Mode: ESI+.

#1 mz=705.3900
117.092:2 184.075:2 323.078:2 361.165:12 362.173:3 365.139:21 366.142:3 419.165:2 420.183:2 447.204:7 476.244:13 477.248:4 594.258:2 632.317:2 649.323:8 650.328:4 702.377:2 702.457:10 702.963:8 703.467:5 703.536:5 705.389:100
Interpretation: Tentative formulas, best first: C38H57O12+ 0.15. Precursor loses C4H8 to 649.323. Eluted at 546 s.

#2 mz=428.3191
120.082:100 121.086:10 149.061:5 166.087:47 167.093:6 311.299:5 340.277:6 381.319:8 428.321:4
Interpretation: A weak lead: FA 18:2 amide of phenylalanine, C27H41NO3, [M+H]+. Eluted at 486 s.
Assigned peaks: 428.321 C27H42NO3+ (precursor); 166.087 C9H12NO2+; 149.061 C9H9O2+; 120.082 C8H10N+

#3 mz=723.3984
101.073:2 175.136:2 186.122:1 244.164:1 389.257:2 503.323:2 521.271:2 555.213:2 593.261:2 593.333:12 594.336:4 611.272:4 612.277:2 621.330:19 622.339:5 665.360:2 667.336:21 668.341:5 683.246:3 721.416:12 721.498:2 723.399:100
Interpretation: Precursor loses C4H8 to 667.336. Low-mass fragments fit 101.073 C4H9N2O+. Eluted at 561 s.

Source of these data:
Organism or sample type: Homo sapiens
Instrument: maXis
Preparation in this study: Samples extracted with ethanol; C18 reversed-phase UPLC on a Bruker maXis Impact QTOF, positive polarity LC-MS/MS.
Clinical group: healthy late preterm infant
Method: C18 RP-UPLC maXis Impact positive mode
Material: feces
Keywords: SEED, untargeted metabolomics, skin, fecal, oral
